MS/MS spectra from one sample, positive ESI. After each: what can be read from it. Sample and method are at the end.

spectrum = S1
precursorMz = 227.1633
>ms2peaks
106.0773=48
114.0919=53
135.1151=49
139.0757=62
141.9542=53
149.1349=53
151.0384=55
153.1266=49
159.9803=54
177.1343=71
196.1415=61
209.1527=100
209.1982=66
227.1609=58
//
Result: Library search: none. No formula scored well. Precursor loses H2O to 209.1527. RT = 1.1 min

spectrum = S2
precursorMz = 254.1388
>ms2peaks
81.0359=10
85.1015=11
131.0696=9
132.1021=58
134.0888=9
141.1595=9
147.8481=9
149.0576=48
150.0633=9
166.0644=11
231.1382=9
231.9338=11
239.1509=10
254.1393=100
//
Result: Best ion formula, uncertain: C13H20NO4+. This spectrum alone may not be enough to confirm it. RT = 2.0 min

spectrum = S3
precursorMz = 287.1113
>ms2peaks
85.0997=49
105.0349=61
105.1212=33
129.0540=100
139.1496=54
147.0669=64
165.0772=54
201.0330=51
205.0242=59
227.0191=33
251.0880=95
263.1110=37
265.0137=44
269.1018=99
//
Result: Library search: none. No formula scored well. Precursor loses H2O to 269.1018, 2 H2O to 251.0880. By mass alone: 85.0997 C6H13+. RT = 2.3 min

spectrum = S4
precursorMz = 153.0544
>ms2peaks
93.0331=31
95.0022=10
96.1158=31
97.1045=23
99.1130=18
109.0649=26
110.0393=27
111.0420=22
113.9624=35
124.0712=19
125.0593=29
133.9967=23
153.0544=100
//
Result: Ion C8H9O3+, likely [M+H]+ of C8H8O3; structure open. RT = 2.5 min

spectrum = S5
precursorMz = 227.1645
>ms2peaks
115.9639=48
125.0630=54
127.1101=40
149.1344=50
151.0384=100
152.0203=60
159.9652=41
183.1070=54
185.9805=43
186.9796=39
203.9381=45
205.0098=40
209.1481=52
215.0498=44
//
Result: The ion is C13H23O3+. A better scan would help confirm this. Much of the strong signal is not assigned to this ion. RT = 2.5 min

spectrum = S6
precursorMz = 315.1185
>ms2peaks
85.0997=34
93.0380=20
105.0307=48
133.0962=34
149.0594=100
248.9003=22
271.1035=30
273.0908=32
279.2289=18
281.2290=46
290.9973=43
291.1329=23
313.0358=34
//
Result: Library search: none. No formula scored well. By mass alone: 133.0962 C5H13N2O2+, 85.0997 C6H13+. RT = 2.5 min

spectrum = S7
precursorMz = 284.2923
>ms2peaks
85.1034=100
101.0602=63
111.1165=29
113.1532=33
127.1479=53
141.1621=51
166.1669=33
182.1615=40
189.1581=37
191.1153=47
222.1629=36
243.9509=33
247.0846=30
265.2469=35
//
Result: Best ion formula, uncertain: C18H38NO+. A better scan would help confirm this. Much of the strong signal is not assigned to this ion. RT = 2.7 min

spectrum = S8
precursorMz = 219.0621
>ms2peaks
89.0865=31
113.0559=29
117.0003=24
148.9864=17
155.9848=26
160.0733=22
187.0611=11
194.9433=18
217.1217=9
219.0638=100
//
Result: The ion is C10H12NaO4+. This ion alone may not settle the call. RT = 2.8 min

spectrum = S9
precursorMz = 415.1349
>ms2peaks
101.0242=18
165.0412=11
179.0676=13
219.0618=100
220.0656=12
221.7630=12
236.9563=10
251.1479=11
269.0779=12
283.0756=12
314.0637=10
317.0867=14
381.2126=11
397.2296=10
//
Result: Tentatively 2,3-dihydroxypropyl benzoate, O=C(OCC(O)CO)c1ccccc1 (C10H12O4, [2M+Na]+). Likely class: Benzene and substituted derivatives. This ion alone may not settle the call. Estimated probability 0.65. RT = 2.8 min.
Peaks: 101.0242 = C4H5O3+ | 179.0676 = C8H12NaO3+ | 219.0618 = C10H12NaO4+ | 269.0779 = C14H14NaO4+

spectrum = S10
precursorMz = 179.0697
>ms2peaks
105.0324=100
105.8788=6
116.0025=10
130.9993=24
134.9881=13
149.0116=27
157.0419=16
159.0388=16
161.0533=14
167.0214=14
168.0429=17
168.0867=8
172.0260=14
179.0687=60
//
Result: The ion is C10H11O3+. This ion alone may not settle the call. RT = 2.8 min

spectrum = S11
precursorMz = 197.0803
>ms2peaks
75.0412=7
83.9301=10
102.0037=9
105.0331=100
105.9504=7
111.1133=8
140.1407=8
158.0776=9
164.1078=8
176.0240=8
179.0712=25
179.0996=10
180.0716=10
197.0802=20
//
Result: Tentatively 2,3-dihydroxypropyl benzoate, O=C(OCC(O)CO)c1ccccc1 (C10H12O4, [M+H]+). A better scan would help confirm this. Estimated probability 0.65. RT = 2.9 min.
Peaks: 105.0331 = C7H5O+ | 179.0712 = C10H11O3+ | 197.0802 = C10H13O4+ (precursor)
Chance of each structure for C10H12O4 [M+H]+: 2,3-dihydroxypropyl benzoate, O=C(OCC(O)CO)c1ccccc1: 65% | none of these: 35%

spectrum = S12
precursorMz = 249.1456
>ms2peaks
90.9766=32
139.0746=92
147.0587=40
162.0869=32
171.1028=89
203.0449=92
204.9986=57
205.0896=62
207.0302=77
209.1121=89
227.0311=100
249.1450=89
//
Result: Best ion formula, uncertain: C13H22NaO3+. This ion alone may not settle the call. Much of the strong signal is not assigned to this ion. RT = 3.0 min

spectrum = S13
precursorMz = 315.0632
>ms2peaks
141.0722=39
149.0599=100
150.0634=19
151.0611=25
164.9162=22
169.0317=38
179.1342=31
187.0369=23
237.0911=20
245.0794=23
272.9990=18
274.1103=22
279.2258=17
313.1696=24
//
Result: Likely COc1ccc(C=O)cc1COc1c(F)c(F)cc(F)c1F (C15H10F4O3, [M+H]+). Much of the strong signal is not assigned to this ion. RT = 3.3 min

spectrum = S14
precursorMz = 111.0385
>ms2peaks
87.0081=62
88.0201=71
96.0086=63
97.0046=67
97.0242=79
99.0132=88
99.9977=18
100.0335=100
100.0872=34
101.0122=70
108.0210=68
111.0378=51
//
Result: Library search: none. No formula scored well. RT = 3.5 min

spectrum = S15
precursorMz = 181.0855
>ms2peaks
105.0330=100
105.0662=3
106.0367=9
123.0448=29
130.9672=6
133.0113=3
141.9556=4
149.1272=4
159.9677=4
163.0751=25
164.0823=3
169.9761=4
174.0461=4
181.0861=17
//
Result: Ion C10H13O3+, likely [M+H]+ of C10H12O3; structure open. A better scan would help confirm this. Estimated probability 0.80. RT = 3.6 min.
Peaks: 105.0330 = C7H5O+ | 123.0448 = C7H7O2+ | 163.0751 = C10H11O2+ | 181.0861 = C10H13O3+ (precursor)
Chance of each structure for C10H12O3 [M+H]+: 1-hydroxypropan-2-yl benzoate, CC(CO)OC(=O)c1ccccc1: 13% | 2-hydroxypropyl benzoate, CC(O)COC(=O)c1ccccc1: 12% | 3-hydroxypropyl benzoate, O=C(OCCCO)c1ccccc1: 3% | none of these: 72%

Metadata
Species named by the depositors: Homo sapiens
MS platform: maXis
This injection: method: UPLC-Q-TOF maXis positive mode; material: personal beauty product
Title: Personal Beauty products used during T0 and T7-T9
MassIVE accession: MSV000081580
